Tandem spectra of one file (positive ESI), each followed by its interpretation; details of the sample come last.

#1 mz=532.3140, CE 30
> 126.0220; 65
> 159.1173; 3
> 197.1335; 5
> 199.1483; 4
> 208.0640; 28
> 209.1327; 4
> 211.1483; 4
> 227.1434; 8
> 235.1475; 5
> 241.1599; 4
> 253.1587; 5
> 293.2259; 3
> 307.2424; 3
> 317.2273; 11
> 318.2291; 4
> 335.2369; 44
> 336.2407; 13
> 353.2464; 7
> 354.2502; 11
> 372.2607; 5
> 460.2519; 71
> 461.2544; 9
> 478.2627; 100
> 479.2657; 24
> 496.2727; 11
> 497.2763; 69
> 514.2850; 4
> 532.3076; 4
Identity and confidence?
C26H47N2O7S+; most likely C26H43NO7S as [M+NH4]+. No structure assigned. What was isolated is the M+1 isotope of that ion. (p = 0.91) The spectrum may be mixed. RT 12.4 min.

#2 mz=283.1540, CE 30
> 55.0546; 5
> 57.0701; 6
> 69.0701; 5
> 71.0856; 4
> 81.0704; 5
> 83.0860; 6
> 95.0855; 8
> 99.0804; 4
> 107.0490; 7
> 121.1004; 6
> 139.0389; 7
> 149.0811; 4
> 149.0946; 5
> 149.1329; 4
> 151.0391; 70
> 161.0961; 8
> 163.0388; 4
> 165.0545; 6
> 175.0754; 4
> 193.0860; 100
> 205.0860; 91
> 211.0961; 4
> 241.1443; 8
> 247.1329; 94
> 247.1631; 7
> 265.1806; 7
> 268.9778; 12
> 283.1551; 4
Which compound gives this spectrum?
C15H23O5+; most likely C15H22O5 as [M+H]+. No structure assigned. (p = 0.84). RT 12.5 min.
Peak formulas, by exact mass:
  m/z 55.0546 C4H7+
  m/z 57.0701 C4H9+
  m/z 69.0701 C5H9+
  m/z 71.0856 C5H11+
  m/z 81.0704 C6H9+
  m/z 83.0860 C6H11+
  m/z 95.0855 C7H11+
  m/z 99.0804 C6H11O+
  m/z 107.0490 C7H7O+
  m/z 121.1004 C9H13+
  m/z 139.0389 C7H7O3+
  m/z 149.1329 C11H17+
  m/z 151.0391 C8H7O3+
  m/z 161.0961 C11H13O+
  m/z 165.0545 C9H9O3+
  m/z 193.0860 C11H13O3+
  m/z 205.0860 C12H13O3+
  m/z 211.0961 C11H15O4+
  m/z 241.1443 C13H21O4+
  m/z 247.1329 C15H19O3+
  m/z 283.1551 C15H23O5+ (precursor)

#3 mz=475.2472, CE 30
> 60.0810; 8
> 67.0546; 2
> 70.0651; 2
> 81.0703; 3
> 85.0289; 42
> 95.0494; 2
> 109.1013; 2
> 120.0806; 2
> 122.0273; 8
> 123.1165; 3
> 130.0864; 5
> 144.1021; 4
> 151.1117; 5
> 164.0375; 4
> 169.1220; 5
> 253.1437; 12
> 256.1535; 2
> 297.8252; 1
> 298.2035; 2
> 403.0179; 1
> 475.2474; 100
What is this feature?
C22H39N2O7S+; most likely C22H38N2O7S as [M+H]+. No structure assigned. (p = 0.78). RT 12.4 min.
Possible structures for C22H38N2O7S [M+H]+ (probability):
  15% CCCCCC=CC(CC(=O)OC(CC(=O)[O-])C[N+](C)(C)C)SCC(NC(C)=O)C(=O)O (in silico)
  85% other
Peak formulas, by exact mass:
  m/z 60.0810 C3H10N+
  m/z 67.0546 C5H7+
  m/z 70.0651 C4H8N+
  m/z 81.0703 C6H9+
  m/z 85.0289 C4H5O2+
  m/z 95.0494 C6H7O+
  m/z 109.1013 C8H13+
  m/z 120.0806 C8H10N+
  m/z 122.0273 C3H8NO2S+
  m/z 123.1165 C9H15+
  m/z 130.0864 C6H12NO2+
  m/z 144.1021 C7H14NO2+
  m/z 151.1117 C10H15O+
  m/z 164.0375 C5H10NO3S+
  m/z 169.1220 C10H17O2+
  m/z 253.1437 C14H21O4+
  m/z 475.2474 C22H39N2O7S+ (precursor)

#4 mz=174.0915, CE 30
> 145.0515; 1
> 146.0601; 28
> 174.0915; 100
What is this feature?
C11H12NO+; most likely C11H11NO as [M+H]+. No structure assigned. (p = 0.87). RT 12.4 min.
Peak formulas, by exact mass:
  m/z 146.0601 C9H8NO+
  m/z 174.0915 C11H12NO+ (precursor)

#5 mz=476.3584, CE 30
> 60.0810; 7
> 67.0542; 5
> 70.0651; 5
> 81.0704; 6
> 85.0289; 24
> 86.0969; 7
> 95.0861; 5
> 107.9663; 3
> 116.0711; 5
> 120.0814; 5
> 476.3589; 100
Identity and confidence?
Tentative composition C25H50NO7+. (p = 0.67). RT 12.2 min.
Peak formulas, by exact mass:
  m/z 60.0810 C3H10N+
  m/z 67.0542 C5H7+
  m/z 70.0651 C4H8N+
  m/z 81.0704 C6H9+
  m/z 85.0289 C4H5O2+
  m/z 86.0969 C5H12N+
  m/z 95.0861 C7H11+
  m/z 116.0711 C5H10NO2+
  m/z 120.0814 C8H10N+
  m/z 476.3589 C25H50NO7+ (precursor)

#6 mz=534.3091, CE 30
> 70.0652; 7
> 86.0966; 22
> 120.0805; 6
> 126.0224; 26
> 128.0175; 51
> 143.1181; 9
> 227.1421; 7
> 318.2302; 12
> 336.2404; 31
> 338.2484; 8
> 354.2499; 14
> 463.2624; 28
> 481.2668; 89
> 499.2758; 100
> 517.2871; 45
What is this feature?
Fragments with one fitting formula: 143.1181 C7H15N2O+, 120.0805 C8H10N+, 86.0966 C5H12N+, 70.0652 C4H8N+. Possible markers: 86.0966 (leucine or isoleucine immonium). RT 12.5 min.

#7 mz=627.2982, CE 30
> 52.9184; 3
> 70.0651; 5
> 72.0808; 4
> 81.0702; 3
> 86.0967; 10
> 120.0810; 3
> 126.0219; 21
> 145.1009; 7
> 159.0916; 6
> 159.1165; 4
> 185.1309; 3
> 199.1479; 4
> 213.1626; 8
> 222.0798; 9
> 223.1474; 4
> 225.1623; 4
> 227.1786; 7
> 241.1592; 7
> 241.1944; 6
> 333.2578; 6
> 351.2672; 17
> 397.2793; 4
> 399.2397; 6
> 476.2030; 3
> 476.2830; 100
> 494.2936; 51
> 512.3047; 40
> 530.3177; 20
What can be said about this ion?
C27H51N2O10S2+; most likely C27H47NO10S2 as [M+NH4]+. No structure assigned. RT 12.3 min.

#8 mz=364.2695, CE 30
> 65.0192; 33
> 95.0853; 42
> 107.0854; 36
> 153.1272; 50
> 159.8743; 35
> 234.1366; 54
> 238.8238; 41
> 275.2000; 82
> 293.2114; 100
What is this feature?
Tentative composition C18H38NO6+. (p = 0.51). RT 12.4 min.
Possible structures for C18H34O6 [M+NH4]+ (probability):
  46% Phloionic acid, O=C(O)CCCCCCCC(O)C(O)CCCCCCCC(=O)O
  54% other
Peak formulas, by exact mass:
  m/z 95.0853 C7H11+
  m/z 107.0854 C8H11+
  m/z 153.1272 C10H17O+
  m/z 275.2000 C18H27O2+
  m/z 293.2114 C18H29O3+

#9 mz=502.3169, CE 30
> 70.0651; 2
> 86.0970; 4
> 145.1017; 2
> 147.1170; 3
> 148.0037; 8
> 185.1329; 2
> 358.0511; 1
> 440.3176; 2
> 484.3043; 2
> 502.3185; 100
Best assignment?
Tentative composition C29H44NO6+. (p = 0.78). RT 12.3 min.
Possible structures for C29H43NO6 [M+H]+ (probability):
  15% Delaminomycin A, CCC(O)C(C)C=CC=CC(O)CC1C=CC2CC(C)CC(C)C2C1(C)C(O)=C1C(=O)NC(O)C1=O
  4% C=C1CCC2C(C)(COC(C)=O)C(OC(C)=O)CCC2(C)C1CC(NC1CCCC1)C1=CCOC1=O
  81% other
Peak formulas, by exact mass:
  m/z 70.0651 C4H8N+
  m/z 86.0970 C5H12N+
  m/z 145.1017 C11H13+
  m/z 147.1170 C11H15+
  m/z 185.1329 C14H17+
  m/z 440.3176 C28H42NO3+
  m/z 502.3185 C29H44NO6+ (precursor)

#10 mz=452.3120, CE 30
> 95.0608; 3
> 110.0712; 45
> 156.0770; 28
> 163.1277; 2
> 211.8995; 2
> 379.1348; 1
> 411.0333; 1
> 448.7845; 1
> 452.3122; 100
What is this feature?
Tentative formulas, best first: C24H42N3O5+ (70% of fragment height). The first would be C24H41N3O5 as [M+H]+. Assuming C24H42N3O5+: peaks explained: 156.0770 C6H10N3O2+, 110.0712 C5H8N3+, 95.0608 C5H7N2+. RT 12.3 min.

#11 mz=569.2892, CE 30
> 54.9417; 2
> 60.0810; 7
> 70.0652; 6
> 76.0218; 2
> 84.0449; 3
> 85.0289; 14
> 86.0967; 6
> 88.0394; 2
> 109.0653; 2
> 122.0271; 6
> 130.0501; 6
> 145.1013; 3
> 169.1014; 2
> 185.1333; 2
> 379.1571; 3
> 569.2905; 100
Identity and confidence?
Tentative formulas, best first: C28H45N2O8S+ (90% of fragment height). Assuming C28H45N2O8S+: fragment formulas: 379.1571 C20H27O5S+, 185.1333 C14H17+, 169.1014 C13H13+, 145.1013 C11H13+, 130.0501 C5H8NO3+, 122.0271 C3H8NO2S+, 109.0653 C7H9O+, 88.0394 C3H6NO2+, 86.0967 C5H12N+, 85.0289 C4H5O2+, 84.0449 C4H6NO+, 76.0218 C2H6NS+, 70.0652 C4H8N+, 60.0810 C3H10N+. RT 12.5 min.

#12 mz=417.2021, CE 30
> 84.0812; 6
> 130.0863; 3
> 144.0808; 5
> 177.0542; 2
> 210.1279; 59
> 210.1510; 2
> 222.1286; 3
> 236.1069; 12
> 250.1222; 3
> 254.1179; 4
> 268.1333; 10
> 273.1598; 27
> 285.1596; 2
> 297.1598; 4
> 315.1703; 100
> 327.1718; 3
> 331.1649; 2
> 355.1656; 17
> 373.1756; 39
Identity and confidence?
Tentative composition C22H29N2O6+. (p = 0.75). RT 12.5 min.
Peak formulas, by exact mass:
  m/z 84.0812 C5H10N+
  m/z 144.0808 C10H10N+
  m/z 210.1279 C15H16N+
  m/z 236.1069 C16H14NO+
  m/z 268.1333 C17H18NO2+
  m/z 273.1598 C16H21N2O2+
  m/z 297.1598 C18H21N2O2+
  m/z 315.1703 C18H23N2O3+
  m/z 355.1656 C20H23N2O4+
  m/z 373.1756 C20H25N2O5+

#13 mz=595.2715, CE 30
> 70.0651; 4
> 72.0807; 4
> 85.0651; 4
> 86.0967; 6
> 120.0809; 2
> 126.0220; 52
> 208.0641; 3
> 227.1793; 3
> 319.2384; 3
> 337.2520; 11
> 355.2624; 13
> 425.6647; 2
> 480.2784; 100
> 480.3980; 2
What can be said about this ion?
C26H47N2O9S2+; most likely C26H43NO9S2 as [M+NH4]+. No structure assigned. RT 12.3 min.

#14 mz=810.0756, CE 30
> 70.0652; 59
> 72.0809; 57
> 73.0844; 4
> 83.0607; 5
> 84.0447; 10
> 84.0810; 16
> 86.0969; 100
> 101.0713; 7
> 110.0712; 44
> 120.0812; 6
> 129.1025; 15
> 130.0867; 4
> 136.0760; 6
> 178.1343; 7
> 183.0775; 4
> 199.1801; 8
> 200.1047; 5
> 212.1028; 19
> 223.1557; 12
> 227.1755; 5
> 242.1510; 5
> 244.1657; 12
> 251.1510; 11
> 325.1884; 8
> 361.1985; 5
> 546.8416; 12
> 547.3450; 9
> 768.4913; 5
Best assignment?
Fragments with one fitting formula: 136.0760 C8H10NO+, 129.1025 C6H13N2O+, 120.0812 C8H10N+, 110.0712 C5H8N3+, 101.0713 C4H9N2O+, 86.0969 C5H12N+, 84.0810 C5H10N+, 84.0447 C4H6NO+, 72.0809 C4H10N+, 70.0652 C4H8N+. Possible markers: 110.0712 (histidine immonium), 86.0969 (leucine or isoleucine immonium), 84.0810 (lysine or pipecolate immonium). The spectrum may be mixed. RT 12.4 min.

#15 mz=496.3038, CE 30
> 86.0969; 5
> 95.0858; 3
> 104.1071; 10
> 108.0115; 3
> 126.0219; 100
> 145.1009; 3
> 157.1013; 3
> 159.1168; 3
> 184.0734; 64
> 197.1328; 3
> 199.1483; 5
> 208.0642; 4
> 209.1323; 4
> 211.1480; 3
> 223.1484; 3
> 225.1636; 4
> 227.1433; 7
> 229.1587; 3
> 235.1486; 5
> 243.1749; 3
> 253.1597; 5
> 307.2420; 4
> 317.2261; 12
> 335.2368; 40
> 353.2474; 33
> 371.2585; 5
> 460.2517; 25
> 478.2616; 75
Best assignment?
C23H47NO8P+; most likely C23H46NO8P as [M+H]+. No structure assigned. The spectrum may be mixed. RT 12.5 min.

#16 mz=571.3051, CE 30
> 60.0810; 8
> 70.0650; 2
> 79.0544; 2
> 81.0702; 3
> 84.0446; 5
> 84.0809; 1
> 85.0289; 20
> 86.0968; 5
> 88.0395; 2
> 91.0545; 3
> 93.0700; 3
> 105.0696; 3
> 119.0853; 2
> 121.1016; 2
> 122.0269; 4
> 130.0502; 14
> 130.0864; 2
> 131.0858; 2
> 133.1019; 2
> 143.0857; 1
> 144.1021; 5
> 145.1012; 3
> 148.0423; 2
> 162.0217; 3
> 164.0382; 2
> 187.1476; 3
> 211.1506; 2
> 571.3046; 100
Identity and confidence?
Tentative composition C28H47N2O8S+. Another ion of the same compound would help confirm this. (p = 0.51). RT 12.4 min.
Peak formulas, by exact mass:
  m/z 60.0810 C3H10N+
  m/z 70.0650 C4H8N+
  m/z 79.0544 C6H7+
  m/z 81.0702 C6H9+
  m/z 84.0446 C4H6NO+
  m/z 84.0809 C5H10N+
  m/z 85.0289 C4H5O2+
  m/z 86.0968 C5H12N+
  m/z 88.0395 C3H6NO2+
  m/z 91.0545 C7H7+
  m/z 93.0700 C7H9+
  m/z 105.0696 C8H9+
  m/z 119.0853 C9H11+
  m/z 121.1016 C9H13+
  m/z 122.0269 C3H8NO2S+
  m/z 130.0502 C5H8NO3+
  m/z 130.0864 C6H12NO2+
  m/z 131.0858 C10H11+
  m/z 133.1019 C10H13+
  m/z 143.0857 C11H11+
  m/z 144.1021 C7H14NO2+
  m/z 145.1012 C11H13+
  m/z 148.0423 C5H10NO2S+
  m/z 162.0217 C5H8NO3S+
  m/z 164.0382 C5H10NO3S+
  m/z 187.1476 C14H19+
  m/z 571.3046 C28H47N2O8S+ (precursor)

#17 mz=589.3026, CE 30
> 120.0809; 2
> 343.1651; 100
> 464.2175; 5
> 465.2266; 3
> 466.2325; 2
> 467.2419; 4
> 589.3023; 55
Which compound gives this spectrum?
Tentatively C=CC1=C(C)C(CC2=NC(=Cc3[nH]c(CC4NC(=O)C(C)=C4CC)c(C)c3CCC(=O)O)C(CCC(=O)O)=C2C)NC1=O (C33H40N4O6, [M+H]+). Likely class: Tetrapyrroles and derivatives. (p = 0.61). RT 12.3 min.
Possible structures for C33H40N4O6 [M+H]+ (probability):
  61% C=CC1=C(C)C(CC2=NC(=Cc3[nH]c(CC4NC(=O)C(C)=C4CC)c(C)c3CCC(=O)O)C(CCC(=O)O)=C2C)NC1=O
  39% other
Peak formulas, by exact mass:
  m/z 343.1651 C19H23N2O4+
  m/z 464.2175 C26H30N3O5+
  m/z 589.3023 C33H41N4O6+ (precursor)

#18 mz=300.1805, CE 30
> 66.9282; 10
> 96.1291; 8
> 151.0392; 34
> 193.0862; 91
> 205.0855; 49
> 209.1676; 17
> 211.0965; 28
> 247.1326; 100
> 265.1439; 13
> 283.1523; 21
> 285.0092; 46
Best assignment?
C15H26NO5+; most likely C15H22O5 as [M+NH4]+. No structure assigned. (p = 0.70). RT 12.5 min.
Peak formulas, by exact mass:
  m/z 151.0392 C8H7O3+
  m/z 205.0855 C12H13O3+
  m/z 211.0965 C11H15O4+
  m/z 247.1326 C15H19O3+
  m/z 265.1439 C15H21O4+

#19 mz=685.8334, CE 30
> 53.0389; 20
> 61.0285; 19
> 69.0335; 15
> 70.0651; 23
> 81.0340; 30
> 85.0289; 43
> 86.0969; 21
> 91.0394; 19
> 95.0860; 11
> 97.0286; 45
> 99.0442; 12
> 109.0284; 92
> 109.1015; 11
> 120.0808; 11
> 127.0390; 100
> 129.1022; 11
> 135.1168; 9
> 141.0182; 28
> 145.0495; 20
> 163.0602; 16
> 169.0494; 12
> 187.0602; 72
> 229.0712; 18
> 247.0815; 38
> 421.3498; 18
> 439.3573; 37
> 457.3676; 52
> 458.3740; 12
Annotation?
Fragments with one fitting formula: 163.0602 C6H11O5+, 145.0495 C6H9O4+, 141.0182 C6H5O4+, 135.1168 C10H15+, 129.1022 C6H13N2O+, 127.0390 C6H7O3+, 120.0808 C8H10N+, 109.1015 C8H13+, 109.0284 C6H5O2+, 99.0442 C5H7O2+, 97.0286 C5H5O2+, 95.0860 C7H11+, 91.0394 C3H7O3+, 86.0969 C5H12N+, 85.0289 C4H5O2+, 81.0340 C5H5O+, 70.0651 C4H8N+, 69.0335 C4H5O+, 61.0285 C2H5O2+, 53.0389 C4H5+. Possible markers: 163.0602 (hexose oxonium), 86.0969 (leucine or isoleucine immonium), 70.0651 (proline immonium). The spectrum may be mixed. RT 12.3 min.

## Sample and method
Acquired on: Thermo Q Exactive Orbitrap
Preparation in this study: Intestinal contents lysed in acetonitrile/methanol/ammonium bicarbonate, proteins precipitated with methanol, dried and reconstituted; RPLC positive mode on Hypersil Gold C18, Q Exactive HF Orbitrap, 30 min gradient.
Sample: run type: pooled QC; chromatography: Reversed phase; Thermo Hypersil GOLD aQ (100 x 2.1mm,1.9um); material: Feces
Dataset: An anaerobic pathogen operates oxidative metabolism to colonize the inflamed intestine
